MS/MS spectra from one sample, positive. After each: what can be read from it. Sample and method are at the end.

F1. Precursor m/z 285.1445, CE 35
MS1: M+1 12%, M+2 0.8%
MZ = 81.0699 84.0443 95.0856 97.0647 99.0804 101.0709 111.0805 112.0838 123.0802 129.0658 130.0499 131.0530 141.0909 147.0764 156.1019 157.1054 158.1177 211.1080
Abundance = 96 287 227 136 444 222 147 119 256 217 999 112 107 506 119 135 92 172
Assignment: Best ion formula, uncertain: C13H21N2O5+. RT 271 s.
Peak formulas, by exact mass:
  211.1080 C10H15N2O3+ (loss of C3H6O2)
  158.1177 C8H16NO2+ (loss of C5H5NO3)
  156.1019 C8H14NO2+ (loss of C5H7NO3)
  147.0764 C5H11N2O3+ (loss of C8H10O2)
  141.0909 C8H13O2+ (loss of C5H8N2O3)
  130.0499 C5H8NO3+ (loss of C8H13NO2)
  129.0658 C5H9N2O2+ (loss of C8H12O3)
  123.0802 C8H11O+ (loss of C5H10N2O4)
  111.0805 C7H11O+ (loss of C6H10N2O4)
  101.0709 C4H9N2O+ (loss of C9H12O4)
  99.0804 C6H11O+ (loss of C7H10N2O4)
  97.0647 C6H9O+ (loss of C7H12N2O4)
  95.0856 C7H11+ (loss of C6H10N2O5)
  84.0443 C4H6NO+
  81.0699 C6H9+

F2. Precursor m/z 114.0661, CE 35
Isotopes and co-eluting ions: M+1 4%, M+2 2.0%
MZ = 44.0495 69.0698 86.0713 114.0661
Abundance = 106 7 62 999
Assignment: Likely formula C4H7N3O ([M+H]+, ion C4H8N3O+). RT 272 s.
Ranked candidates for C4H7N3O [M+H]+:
  36% Creatinine, CN1CC(=O)NC1=N
  64% other
Peak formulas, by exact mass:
  114.0661 C4H8N3O+ precursor
  86.0713 C3H8N3+ (loss of CO)
  44.0495 C2H6N+ (loss of C2H2N2O)

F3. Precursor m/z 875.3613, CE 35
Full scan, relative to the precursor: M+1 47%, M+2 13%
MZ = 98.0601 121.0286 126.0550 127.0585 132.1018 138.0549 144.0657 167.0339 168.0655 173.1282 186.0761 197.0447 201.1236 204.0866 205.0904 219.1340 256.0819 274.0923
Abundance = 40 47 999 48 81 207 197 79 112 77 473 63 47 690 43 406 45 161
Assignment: Best ion formula, uncertain: C34H59N4O22+. RT 272 s.
Peak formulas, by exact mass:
  274.0923 C11H16NO7+
  256.0819 C11H14NO6+
  219.1340 C9H19N2O4+
  204.0866 C8H14NO5+
  201.1236 C9H17N2O3+
  197.0447 C9H9O5+
  186.0761 C8H12NO4+
  173.1282 C8H17N2O2+
  168.0655 C8H10NO3+
  167.0339 C8H7O4+
  144.0657 C6H10NO3+
  138.0549 C7H8NO2+
  132.1018 C6H14NO2+
  126.0550 C6H8NO2+
  121.0286 C7H5O2+
  98.0601 C5H8NO+

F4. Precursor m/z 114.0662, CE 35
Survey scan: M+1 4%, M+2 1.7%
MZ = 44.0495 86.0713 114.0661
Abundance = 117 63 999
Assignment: Likely Creatinine, CN1CC(=O)NC1=N (C4H7N3O, [M+H]+). RT 273 s.
Ranked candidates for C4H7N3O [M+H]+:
  85% Creatinine, CN1CC(=O)NC1=N
  15% other
Peak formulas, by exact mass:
  114.0661 C4H8N3O+ precursor
  86.0713 C3H8N3+ (loss of CO)
  44.0495 C2H6N+ (loss of C2H2N2O)

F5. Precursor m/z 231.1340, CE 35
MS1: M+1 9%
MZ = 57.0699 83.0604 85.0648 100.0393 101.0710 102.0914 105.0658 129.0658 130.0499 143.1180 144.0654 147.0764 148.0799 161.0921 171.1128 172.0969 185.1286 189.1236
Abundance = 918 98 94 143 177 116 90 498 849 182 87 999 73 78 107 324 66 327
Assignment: [M+H]+ of C10H18N2O4; a weak lead is valerylglutamine, CCCCC(=O)NC(CCC(N)=O)C(=O)O or something close to it. Class: Carboxylic acids and derivatives. RT 273 s.
Peak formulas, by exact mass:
  189.1236 C8H17N2O3+ (loss of C2H2O)
  185.1286 C9H17N2O2+ (loss of CH2O2)
  172.0969 C8H14NO3+ (loss of C2H5NO)
  171.1128 C8H15N2O2+ (loss of C2H4O2)
  161.0921 C6H13N2O3+ (loss of C4H6O)
  147.0764 C5H11N2O3+ (loss of C5H8O)
  144.0654 C6H10NO3+ (loss of C4H9NO)
  143.1180 C7H15N2O+ (loss of C3H4O3)
  130.0499 C5H8NO3+ (loss of C5H11NO)
  129.0658 C5H9N2O2+ (loss of C5H10O2)
  105.0658 C3H9N2O2+ (loss of C7H10O2)
  102.0914 C5H12NO+ (loss of C5H7NO3)
  101.0710 C4H9N2O+ (loss of C6H10O3)
  100.0393 C4H6NO2+ (loss of C6H13NO2)
  85.0648 C5H9O+ (loss of C5H10N2O3)
  83.0604 C4H7N2+ (loss of C6H12O4)
  57.0699 C4H9+ (loss of C6H10N2O4)

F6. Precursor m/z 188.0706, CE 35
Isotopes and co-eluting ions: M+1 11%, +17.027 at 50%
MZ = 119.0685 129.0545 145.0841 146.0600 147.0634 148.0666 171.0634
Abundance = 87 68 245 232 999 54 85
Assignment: Composition C11H10NO2+; not identified further. May be an in-source fragment. Some main peaks are unassigned, so the spectrum may be mixed. RT 273 s.

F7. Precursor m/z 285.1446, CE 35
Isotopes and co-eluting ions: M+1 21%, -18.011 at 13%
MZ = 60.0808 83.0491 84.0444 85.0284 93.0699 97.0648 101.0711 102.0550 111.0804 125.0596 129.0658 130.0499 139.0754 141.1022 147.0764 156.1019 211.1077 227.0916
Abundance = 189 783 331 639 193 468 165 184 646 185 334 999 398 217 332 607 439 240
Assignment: Likely formula C13H20N2O5 ([M+H]+, ion C13H21N2O5+). Class: Carboxylic acids and derivatives. RT 273 s.
Peak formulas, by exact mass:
  227.0916 C11H15O5+ (loss of C2H6N2)
  211.1077 C10H15N2O3+ (loss of C3H6O2)
  156.1019 C8H14NO2+ (loss of C5H7NO3)
  147.0764 C5H11N2O3+ (loss of C8H10O2)
  141.1022 C7H13N2O+ (loss of C6H8O4)
  139.0754 C8H11O2+ (loss of C5H10N2O3)
  130.0499 C5H8NO3+ (loss of C8H13NO2)
  129.0658 C5H9N2O2+ (loss of C8H12O3)
  125.0596 C7H9O2+ (loss of C6H12N2O3)
  111.0804 C7H11O+ (loss of C6H10N2O4)
  102.0550 C4H8NO2+ (loss of C9H13NO3)
  101.0711 C4H9N2O+ (loss of C9H12O4)
  97.0648 C6H9O+ (loss of C7H12N2O4)
  93.0699 C7H9+ (loss of C6H12N2O5)
  85.0284 C4H5O2+
  84.0444 C4H6NO+
  83.0491 C5H7O+
  60.0808 C3H10N+

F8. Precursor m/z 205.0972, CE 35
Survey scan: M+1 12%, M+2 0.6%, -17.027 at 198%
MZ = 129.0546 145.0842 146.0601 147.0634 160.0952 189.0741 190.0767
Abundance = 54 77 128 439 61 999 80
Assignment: Composition C11H13N2O2+; not identified further. Some main peaks are unassigned, so the spectrum may be mixed. RT 273 s.

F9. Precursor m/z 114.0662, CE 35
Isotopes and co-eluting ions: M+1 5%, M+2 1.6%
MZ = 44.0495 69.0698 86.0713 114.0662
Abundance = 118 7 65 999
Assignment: Likely formula C4H7N3O ([M+H]+, ion C4H8N3O+). RT 274 s.
Ranked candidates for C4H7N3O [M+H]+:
  33% Creatinine, CN1CC(=O)NC1=N
  67% other
Peak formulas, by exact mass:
  114.0662 C4H8N3O+ precursor
  86.0713 C3H8N3+ (loss of CO)
  44.0495 C2H6N+ (loss of C2H2N2O)

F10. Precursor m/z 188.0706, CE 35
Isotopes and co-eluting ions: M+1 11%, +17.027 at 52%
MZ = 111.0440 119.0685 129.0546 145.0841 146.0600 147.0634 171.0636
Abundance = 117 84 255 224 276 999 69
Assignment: Composition C11H10NO2+; not identified further. May be an in-source fragment. Some main peaks are unassigned, so the spectrum may be mixed. RT 274 s.

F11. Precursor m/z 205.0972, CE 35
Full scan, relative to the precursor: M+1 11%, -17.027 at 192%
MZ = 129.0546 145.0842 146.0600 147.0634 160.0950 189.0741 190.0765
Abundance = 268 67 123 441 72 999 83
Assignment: Composition C11H13N2O2+; not identified further. Some main peaks are unassigned, so the spectrum may be mixed. RT 274 s.

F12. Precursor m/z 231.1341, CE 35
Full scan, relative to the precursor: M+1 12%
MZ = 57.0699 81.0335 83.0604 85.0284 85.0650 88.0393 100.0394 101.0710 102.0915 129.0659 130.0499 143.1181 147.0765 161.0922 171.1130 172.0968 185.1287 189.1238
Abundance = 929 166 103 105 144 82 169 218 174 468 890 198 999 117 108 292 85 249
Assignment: [M+H]+ of C10H18N2O4; a weak lead is valerylglutamine, CCCCC(=O)NC(CCC(N)=O)C(=O)O or something close to it. Class: Carboxylic acids and derivatives. RT 274 s.
Peak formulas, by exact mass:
  189.1238 C8H17N2O3+ (loss of C2H2O)
  185.1287 C9H17N2O2+ (loss of CH2O2)
  172.0968 C8H14NO3+ (loss of C2H5NO)
  171.1130 C8H15N2O2+ (loss of C2H4O2)
  161.0922 C6H13N2O3+ (loss of C4H6O)
  147.0765 C5H11N2O3+ (loss of C5H8O)
  143.1181 C7H15N2O+ (loss of C3H4O3)
  130.0499 C5H8NO3+ (loss of C5H11NO)
  129.0659 C5H9N2O2+ (loss of C5H10O2)
  102.0915 C5H12NO+ (loss of C5H7NO3)
  101.0710 C4H9N2O+ (loss of C6H10O3)
  100.0394 C4H6NO2+ (loss of C6H13NO2)
  88.0393 C3H6NO2+ (loss of C7H13NO2)
  85.0650 C5H9O+ (loss of C5H10N2O3)
  85.0284 C4H5O2+ (loss of C6H14N2O2)
  83.0604 C4H7N2+ (loss of C6H12O4)
  81.0335 C5H5O+ (loss of C5H14N2O3)
  57.0699 C4H9+ (loss of C6H10N2O4)

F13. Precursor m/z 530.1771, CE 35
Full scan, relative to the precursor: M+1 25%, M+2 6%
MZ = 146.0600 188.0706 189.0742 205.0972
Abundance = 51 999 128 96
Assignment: Formula candidates: C25H28N3O10+ (score 0.65, explains 86%). If right, neutral C25H27N3O10, [M+H]+. Assuming C25H28N3O10+: fragments: 205.0972 C11H13N2O2+, 188.0706 C11H10NO2+, 146.0600 C9H8NO+. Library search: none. RT 275 s.

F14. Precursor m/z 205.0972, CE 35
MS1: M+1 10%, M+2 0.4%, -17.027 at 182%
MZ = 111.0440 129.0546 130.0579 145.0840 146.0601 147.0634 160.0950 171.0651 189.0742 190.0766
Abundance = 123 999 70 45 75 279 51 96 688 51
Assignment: Best ion formula, uncertain: C11H13N2O2+. Some main peaks are unassigned, so the spectrum may be mixed. RT 275 s.

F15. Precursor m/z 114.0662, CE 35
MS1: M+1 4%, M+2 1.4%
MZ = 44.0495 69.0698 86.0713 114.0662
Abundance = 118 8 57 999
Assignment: Likely formula C4H7N3O ([M+H]+, ion C4H8N3O+). RT 276 s.
Ranked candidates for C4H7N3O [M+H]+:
  33% Creatinine, CN1CC(=O)NC1=N
  67% other
Peak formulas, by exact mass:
  114.0662 C4H8N3O+ precursor
  86.0713 C3H8N3+ (loss of CO)
  44.0495 C2H6N+ (loss of C2H2N2O)

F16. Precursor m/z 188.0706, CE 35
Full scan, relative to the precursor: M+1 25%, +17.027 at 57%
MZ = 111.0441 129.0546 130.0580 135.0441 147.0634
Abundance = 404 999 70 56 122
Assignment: Composition C11H10NO2+; not identified further. This ion alone may not settle the call. Some main peaks are unassigned, so the spectrum may be mixed. RT 276 s.

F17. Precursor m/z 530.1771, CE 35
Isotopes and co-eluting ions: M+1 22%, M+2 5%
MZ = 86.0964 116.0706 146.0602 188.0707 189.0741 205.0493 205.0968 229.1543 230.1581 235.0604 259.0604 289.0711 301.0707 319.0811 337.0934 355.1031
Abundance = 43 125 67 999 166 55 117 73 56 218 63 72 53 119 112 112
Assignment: Fragments with one fitting formula: 116.0706 C5H10NO2+. Formula candidates: C25H28N3O10+ (score 0.50, explains 83%). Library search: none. RT 276 s.

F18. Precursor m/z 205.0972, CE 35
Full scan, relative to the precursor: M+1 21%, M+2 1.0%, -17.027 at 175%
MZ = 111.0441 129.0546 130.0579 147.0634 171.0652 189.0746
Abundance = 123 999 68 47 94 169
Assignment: Best ion formula, uncertain: C11H13N2O2+. Some main peaks are unassigned, so the spectrum may be mixed. RT 276 s.

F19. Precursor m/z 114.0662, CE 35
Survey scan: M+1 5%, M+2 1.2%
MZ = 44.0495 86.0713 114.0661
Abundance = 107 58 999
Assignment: Likely Creatinine, CN1CC(=O)NC1=N (C4H7N3O, [M+H]+). RT 277 s.
Ranked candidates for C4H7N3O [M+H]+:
  85% Creatinine, CN1CC(=O)NC1=N
  15% other
Peak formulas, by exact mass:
  114.0661 C4H8N3O+ precursor
  86.0713 C3H8N3+ (loss of CO)
  44.0495 C2H6N+ (loss of C2H2N2O)

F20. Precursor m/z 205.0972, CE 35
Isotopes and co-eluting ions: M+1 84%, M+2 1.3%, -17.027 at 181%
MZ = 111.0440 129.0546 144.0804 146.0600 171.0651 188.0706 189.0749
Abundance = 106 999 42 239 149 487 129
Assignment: Losses from the precursor: NH3 to 188.0706. Fragments with one fitting formula: 111.0440 C6H7O2+. No confident formula. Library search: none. RT 277 s.

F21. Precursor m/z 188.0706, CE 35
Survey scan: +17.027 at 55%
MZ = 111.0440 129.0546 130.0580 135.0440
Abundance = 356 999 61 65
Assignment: No confident formula. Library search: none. RT 277 s.

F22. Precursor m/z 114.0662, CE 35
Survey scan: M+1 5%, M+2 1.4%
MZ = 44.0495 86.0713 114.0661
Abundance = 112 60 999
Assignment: Likely Creatinine, CN1CC(=O)NC1=N (C4H7N3O, [M+H]+). RT 278 s.
Ranked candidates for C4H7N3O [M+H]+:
  85% Creatinine, CN1CC(=O)NC1=N
  15% other
Peak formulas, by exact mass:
  114.0661 C4H8N3O+ precursor
  86.0713 C3H8N3+ (loss of CO)
  44.0495 C2H6N+ (loss of C2H2N2O)

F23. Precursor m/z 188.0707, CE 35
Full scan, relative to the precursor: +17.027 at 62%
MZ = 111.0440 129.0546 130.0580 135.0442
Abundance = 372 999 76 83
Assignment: No confident formula. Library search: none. RT 278 s.

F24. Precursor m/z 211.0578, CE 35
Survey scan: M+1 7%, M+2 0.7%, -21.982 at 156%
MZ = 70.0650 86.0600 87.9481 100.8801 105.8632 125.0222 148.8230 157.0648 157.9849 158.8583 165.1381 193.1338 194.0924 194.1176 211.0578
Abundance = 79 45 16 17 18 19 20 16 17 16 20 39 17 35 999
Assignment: No confident formula. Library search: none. RT 278 s.

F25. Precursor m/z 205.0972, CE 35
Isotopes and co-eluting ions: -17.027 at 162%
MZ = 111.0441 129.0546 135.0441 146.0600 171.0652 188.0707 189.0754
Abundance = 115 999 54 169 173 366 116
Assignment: Losses from the precursor: NH3 to 188.0707. Fragments with one fitting formula: 111.0441 C6H7O2+. No confident formula. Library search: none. RT 278 s.

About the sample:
Instrument: Thermo Orbitrap Exploris 480
Study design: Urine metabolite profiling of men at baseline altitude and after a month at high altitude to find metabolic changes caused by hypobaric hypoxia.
Run details: run type: pooled QC; material: Urine; chromatography: Reversed phase; ACQUITY UPLC HSS C18 (100 x 2.1mm,1.8um); sample source: Solvent Mixture
Data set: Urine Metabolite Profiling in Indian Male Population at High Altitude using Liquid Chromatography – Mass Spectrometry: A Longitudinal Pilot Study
